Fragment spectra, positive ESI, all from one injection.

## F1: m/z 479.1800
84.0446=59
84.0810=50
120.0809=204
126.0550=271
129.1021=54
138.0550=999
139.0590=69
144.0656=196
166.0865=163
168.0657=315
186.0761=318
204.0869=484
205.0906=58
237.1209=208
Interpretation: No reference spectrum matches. No confident formula. Small ions: 144.0656 C6H10NO3+, 120.0809 C8H10N+, 84.0810 C5H10N+, 84.0446 C4H6NO+. Often a marker: 120.0809 (phenylalanine immonium); isomers are possible. Eluted at 32 s.

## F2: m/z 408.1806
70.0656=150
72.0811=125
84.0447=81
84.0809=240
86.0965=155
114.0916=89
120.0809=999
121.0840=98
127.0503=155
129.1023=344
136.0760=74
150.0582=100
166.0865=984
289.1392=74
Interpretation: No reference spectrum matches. No confident formula. Small ions: 120.0809 C8H10N+, 86.0965 C5H12N+, 84.0809 C5H10N+, 84.0447 C4H6NO+, 72.0811 C4H10N+, 70.0656 C4H8N+. Often a marker: 120.0809 (phenylalanine immonium), 86.0965 (leucine or isoleucine immonium), 84.0809 (lysine or pipecolate immonium); isomers are possible. Eluted at 35 s.

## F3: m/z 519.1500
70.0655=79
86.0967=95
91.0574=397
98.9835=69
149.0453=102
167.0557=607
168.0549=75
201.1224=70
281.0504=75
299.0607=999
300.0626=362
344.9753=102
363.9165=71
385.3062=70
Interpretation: Likely siloxane background ion. Estimated probability 0.95. Eluted at 50 s.

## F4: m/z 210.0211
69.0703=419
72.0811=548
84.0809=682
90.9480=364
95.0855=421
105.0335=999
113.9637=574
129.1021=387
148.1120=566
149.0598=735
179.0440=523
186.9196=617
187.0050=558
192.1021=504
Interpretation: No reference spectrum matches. No confident formula. Eluted at 53 s.

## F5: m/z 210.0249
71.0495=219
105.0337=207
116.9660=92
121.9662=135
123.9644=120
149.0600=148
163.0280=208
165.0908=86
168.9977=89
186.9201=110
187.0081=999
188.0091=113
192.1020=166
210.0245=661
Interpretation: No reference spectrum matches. No confident formula. Eluted at 75 s.

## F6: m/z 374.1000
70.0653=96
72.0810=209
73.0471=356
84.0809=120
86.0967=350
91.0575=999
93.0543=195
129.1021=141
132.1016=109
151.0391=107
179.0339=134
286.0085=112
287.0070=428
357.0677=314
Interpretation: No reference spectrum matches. No confident formula. Small ions: 93.0543 C3H9O3+, 86.0967 C5H12N+, 84.0809 C5H10N+, 72.0810 C4H10N+, 70.0653 C4H8N+. Often a marker: 86.0967 (leucine or isoleucine immonium); isomers are possible. Eluted at 79 s.

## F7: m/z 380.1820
70.0655=79 C4H8N+
72.0811=635 C4H10N+
74.0603=55 C3H8NO+
84.0809=115 C5H10N+
86.0967=120 C5H12N+
120.0808=999 C8H10N+
121.0838=105
129.1023=76 C6H13N2O+
219.1493=598 C13H19N2O+
220.1523=88
247.1441=166 C14H19N2O2+
281.1130=131 C13H17N2O5+
327.1947=101
345.2073=42
Interpretation: Tentatively Val-Phe-Asp, CC(C)C(N)C(=O)NC(Cc1ccccc1)C(=O)NC(CC(=O)O)C(=O)O or a related isomer (C18H25N3O6, [M+H]+). Likely class: Polypeptides. Estimated probability 0.62. Eluted at 89 s.
Ranked candidates for C18H25N3O6 [M+H]+: Val-Phe-Asp, CC(C)C(N)C(=O)NC(Cc1ccccc1)C(=O)NC(CC(=O)O)C(=O)O, p=0.62 | other, p=0.38

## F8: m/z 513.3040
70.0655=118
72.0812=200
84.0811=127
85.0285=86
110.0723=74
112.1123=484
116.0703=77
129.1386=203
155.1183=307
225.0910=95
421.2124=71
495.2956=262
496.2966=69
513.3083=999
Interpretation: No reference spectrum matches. Tentative formulas, best first: C23H41N6O7+ (81% of fragment height); C26H42N4NaO5+ (81% of fragment height). Precursor loses H2O to 495.2956. Small ions: 129.1386 C7H17N2+, 116.0703 C5H10NO2+, 112.1123 C7H14N+, 85.0285 C4H5O2+, 84.0811 C5H10N+, 72.0812 C4H10N+, 70.0655 C4H8N+. Often a marker: 84.0811 (lysine or pipecolate immonium), 70.0655 (proline immonium); isomers are possible. Eluted at 89 s.

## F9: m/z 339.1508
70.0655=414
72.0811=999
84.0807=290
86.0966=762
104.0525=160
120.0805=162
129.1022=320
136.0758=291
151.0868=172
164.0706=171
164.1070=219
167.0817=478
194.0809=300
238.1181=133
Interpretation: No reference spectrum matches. Tentative formulas, best first: C11H23N4O8+ (92% of fragment height). Small ions: 120.0805 C8H10N+, 86.0966 C5H12N+, 84.0807 C5H10N+, 72.0811 C4H10N+, 70.0655 C4H8N+. Often a marker: 120.0805 (phenylalanine immonium), 86.0966 (leucine or isoleucine immonium), 84.0807 (lysine or pipecolate immonium); isomers are possible. Eluted at 92 s.

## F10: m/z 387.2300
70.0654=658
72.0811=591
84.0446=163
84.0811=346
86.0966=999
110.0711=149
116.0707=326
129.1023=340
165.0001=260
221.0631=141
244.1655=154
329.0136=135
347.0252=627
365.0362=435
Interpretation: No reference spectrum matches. No confident formula. Small ions: 116.0707 C5H10NO2+, 86.0966 C5H12N+, 84.0811 C5H10N+, 84.0446 C4H6NO+, 72.0811 C4H10N+, 70.0654 C4H8N+. Often a marker: 86.0966 (leucine or isoleucine immonium), 84.0811 (lysine or pipecolate immonium), 84.0446 (glutamate or glutamine fragment); isomers are possible. Eluted at 106 s.

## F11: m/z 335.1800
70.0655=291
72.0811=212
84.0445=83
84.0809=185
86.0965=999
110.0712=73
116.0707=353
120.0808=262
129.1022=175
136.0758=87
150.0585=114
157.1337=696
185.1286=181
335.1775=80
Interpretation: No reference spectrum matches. Tentative formulas, best first: C14H27N2O7+ (86% of fragment height). Small ions: 120.0808 C8H10N+, 116.0707 C5H10NO2+, 86.0965 C5H12N+, 84.0809 C5H10N+, 84.0445 C4H6NO+, 72.0811 C4H10N+, 70.0655 C4H8N+. Often a marker: 120.0808 (phenylalanine immonium), 86.0965 (leucine or isoleucine immonium), 84.0809 (lysine or pipecolate immonium); isomers are possible. Eluted at 107 s.

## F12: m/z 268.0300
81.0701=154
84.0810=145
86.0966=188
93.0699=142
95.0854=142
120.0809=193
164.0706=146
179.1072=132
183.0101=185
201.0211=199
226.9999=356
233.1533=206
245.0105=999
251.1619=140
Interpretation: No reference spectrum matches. No confident formula. Eluted at 121 s.

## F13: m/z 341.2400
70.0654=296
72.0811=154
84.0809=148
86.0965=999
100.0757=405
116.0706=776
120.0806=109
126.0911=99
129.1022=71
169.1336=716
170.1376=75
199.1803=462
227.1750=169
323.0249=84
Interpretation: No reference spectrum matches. No confident formula. Small ions: 120.0806 C8H10N+, 116.0706 C5H10NO2+, 86.0965 C5H12N+, 84.0809 C5H10N+, 72.0811 C4H10N+, 70.0654 C4H8N+. Often a marker: 86.0965 (leucine or isoleucine immonium), 70.0654 (proline immonium); isomers are possible. Eluted at 128 s.

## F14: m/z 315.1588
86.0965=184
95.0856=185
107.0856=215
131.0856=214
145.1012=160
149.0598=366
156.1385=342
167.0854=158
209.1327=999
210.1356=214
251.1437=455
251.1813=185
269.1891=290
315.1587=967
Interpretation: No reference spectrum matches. No confident formula. Precursor loses CH2O2 + H2O to 251.1437. Small ions: 145.1012 C11H13+, 131.0856 C10H11+, 107.0856 C8H11+, 95.0856 C7H11+, 86.0965 C5H12N+. Often a marker: 86.0965 (leucine or isoleucine immonium); isomers are possible. Eluted at 150 s.

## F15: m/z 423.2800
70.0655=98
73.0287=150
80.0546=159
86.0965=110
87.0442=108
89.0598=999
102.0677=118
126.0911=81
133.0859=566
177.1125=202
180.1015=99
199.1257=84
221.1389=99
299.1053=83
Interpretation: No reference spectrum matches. No confident formula. Small ions: 89.0598 C4H9O2+, 87.0442 C4H7O2+, 86.0965 C5H12N+, 73.0287 C3H5O2+, 70.0655 C4H8N+. Often a marker: 89.0598 (polyethylene glycol unit); isomers are possible. Eluted at 172 s.

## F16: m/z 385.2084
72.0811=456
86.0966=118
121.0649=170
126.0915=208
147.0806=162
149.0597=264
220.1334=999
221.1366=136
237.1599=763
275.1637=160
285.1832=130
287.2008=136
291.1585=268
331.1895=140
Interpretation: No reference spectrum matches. No confident formula. Small ions: 86.0966 C5H12N+, 72.0811 C4H10N+. Eluted at 181 s.

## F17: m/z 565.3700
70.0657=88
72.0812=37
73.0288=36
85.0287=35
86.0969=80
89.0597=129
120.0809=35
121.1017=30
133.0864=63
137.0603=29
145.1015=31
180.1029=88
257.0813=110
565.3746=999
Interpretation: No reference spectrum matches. No confident formula. Small ions: 145.1015 C11H13+, 120.0809 C8H10N+, 89.0597 C4H9O2+, 86.0969 C5H12N+, 85.0287 C4H5O2+, 73.0288 C3H5O2+, 72.0812 C4H10N+, 70.0657 C4H8N+. Often a marker: 120.0809 (phenylalanine immonium), 89.0597 (polyethylene glycol unit), 86.0969 (leucine or isoleucine immonium); isomers are possible. Eluted at 193 s.

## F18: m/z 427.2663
81.0701=95 C6H9+
95.0856=74 C7H11+
107.0856=67 C8H11+
109.1013=67 C8H13+
121.1013=63
133.1013=59 C10H13+
147.1169=66 C11H15+
159.1171=103 C12H15+
161.1330=59 C12H17+
355.2636=344
356.2669=138
373.2745=157
374.2778=60
427.2680=999 C21H40NaO7+ (precursor)
Interpretation: Composition C21H40NaO7+; not identified further. Likely class: Fatty Acyls. Another ion of the same compound would help confirm this. Estimated probability 0.95. Eluted at 225 s.

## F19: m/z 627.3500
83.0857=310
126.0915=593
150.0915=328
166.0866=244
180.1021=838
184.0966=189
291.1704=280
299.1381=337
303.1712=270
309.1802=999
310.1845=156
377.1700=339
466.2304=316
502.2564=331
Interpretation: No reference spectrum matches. No confident formula. Small ions: 83.0857 C6H11+. Eluted at 228 s.

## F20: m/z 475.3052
81.0701=704 C6H9+
93.0699=490 C7H9+
95.0856=759 C7H11+
107.0855=631 C8H11+
109.1013=999 C8H13+
119.0855=430 C9H11+
121.1014=568
133.1013=438 C10H13+
135.1170=450 C10H15+
145.1013=428 C11H13+
147.1169=461 C11H15+
159.1171=527 C12H15+
439.2800=497
457.2968=648 C28H41O5+
Interpretation: Ion formula probably C28H43O6+. This spectrum alone may not be enough to confirm it. Estimated probability 0.57. Eluted at 230 s.

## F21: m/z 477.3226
69.0703=440 C5H9+
81.0701=657 C6H9+
93.0700=424 C7H9+
95.0857=664 C7H11+
107.0856=702 C8H11+
109.1014=999 C8H13+
119.0856=460 C9H11+
121.1015=528
123.1171=331 C9H15+
133.1012=459 C10H13+
145.1013=417 C11H13+
147.1167=389 C11H15+
159.1169=436 C12H15+
441.2608=495
Interpretation: Ion formula probably C28H45O6+. Estimated probability 0.86. Eluted at 233 s.
Ranked candidates for C28H44O6 [M+H]+: C=C(CC(O)C(C)(O)C1CCC2(O)C3=CC(=O)C4CC(O)C(O)CC4(C)C3CCC12C)C(C)C, p=0.14 | other, p=0.86

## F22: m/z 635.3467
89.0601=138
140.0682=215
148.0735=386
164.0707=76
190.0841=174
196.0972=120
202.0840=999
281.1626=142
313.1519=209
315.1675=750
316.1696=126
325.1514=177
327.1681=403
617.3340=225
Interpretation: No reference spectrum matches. No confident formula. Precursor loses H2O to 617.3340. Small ions: 89.0601 C4H9O2+. Eluted at 255 s.

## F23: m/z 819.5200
413.2674=68
429.2401=999
429.2949=47
430.2430=212
445.2035=171 C28H29O5+
446.2067=43
463.2127=31
Interpretation: Ion formula probably C48H76KO8+. Another ion of the same compound would help confirm this. Estimated probability 0.63. Eluted at 286 s.

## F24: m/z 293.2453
67.0546=672 C5H7+
69.0702=157 C5H9+
81.0701=999 C6H9+
83.0857=116 C6H11+
93.0699=152 C7H9+
95.0856=999 C7H11+
107.0855=145 C8H11+
109.1013=416 C8H13+
121.1012=177
123.1168=289 C9H15+
135.1167=126 C10H15+
137.1325=160 C10H17+
159.1171=129 C12H15+
293.2470=155 C19H33O2+ (precursor)
Interpretation: A weak lead: FA 18:3 methyl ester, C19H32O2, [M+H]+. Estimated probability 0.84. Eluted at 288 s.

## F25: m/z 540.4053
70.0655=999 C4H8N+
71.0688=45
81.0701=50 C6H9+
95.0854=60 C7H11+
104.1071=94 C5H14NO+
107.0856=55 C8H11+
109.1014=73 C8H13+
130.0498=91 C5H8NO3+
148.0605=280 C5H10NO4+
149.0957=45 C10H13O+
338.2690=93 C20H36NO3+
366.2632=103 C21H36NO4+
522.3905=105 C34H52NO3+
523.3936=48
Interpretation: Ion formula probably C34H54NO4+. Estimated probability 0.53. Eluted at 298 s.

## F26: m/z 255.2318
57.0704=726 C4H9+
69.0702=661 C5H9+
71.0858=492 C5H11+
81.0701=601 C6H9+
83.0856=676 C6H11+
95.0856=615 C7H11+
97.1012=531 C7H13+
107.0855=380 C8H11+
109.1012=574 C8H13+
121.1011=488
135.1169=458 C10H15+
149.1324=407
173.1325=999
219.2111=492 C16H27+
Interpretation: Composition C16H31O2+; not identified further. Estimated probability 1.00. Eluted at 311 s.

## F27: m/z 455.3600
69.0702=226 C5H9+
81.0701=265 C6H9+
93.0699=175 C7H9+
95.0856=274 C7H11+
98.9842=387
107.0855=200 C8H11+
109.1012=289 C8H13+
119.0857=136 C9H11+
121.1012=178
123.1168=129 C9H15+
135.1169=148 C10H15+
155.0104=999
173.0211=155
229.0474=142
Interpretation: Ion formula probably C23H51O8+. Another ion of the same compound would help confirm this. Estimated probability 0.53. Eluted at 314 s.

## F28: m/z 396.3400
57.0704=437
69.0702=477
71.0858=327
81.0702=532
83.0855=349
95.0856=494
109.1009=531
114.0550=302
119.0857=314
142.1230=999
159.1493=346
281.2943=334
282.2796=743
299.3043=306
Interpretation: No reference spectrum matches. No confident formula. Small ions: 119.0857 C9H11+, 114.0550 C5H8NO2+, 109.1009 C8H13+, 95.0856 C7H11+, 83.0855 C6H11+, 81.0702 C6H9+, 71.0858 C5H11+, 69.0702 C5H9+, 57.0704 C4H9+. Eluted at 346 s.

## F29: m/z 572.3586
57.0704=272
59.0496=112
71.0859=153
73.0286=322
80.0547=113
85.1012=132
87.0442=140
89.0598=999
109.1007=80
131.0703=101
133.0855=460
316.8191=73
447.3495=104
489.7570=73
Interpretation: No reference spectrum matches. Tentative formulas, best first: C33H50NO7+ (83% of fragment height). Small ions: 109.1007 C8H13+, 89.0598 C4H9O2+, 87.0442 C4H7O2+, 85.1012 C6H13+, 73.0286 C3H5O2+, 71.0859 C5H11+, 59.0496 C3H7O+, 57.0704 C4H9+. Often a marker: 89.0598 (polyethylene glycol unit); isomers are possible. Eluted at 353 s.

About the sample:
Organism: Rattus norvegicus
MS platform: Q Exactive
Study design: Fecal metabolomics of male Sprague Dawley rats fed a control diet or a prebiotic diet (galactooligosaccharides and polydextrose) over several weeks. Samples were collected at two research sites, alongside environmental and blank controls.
Material: feces
Study: ONR RatStudy
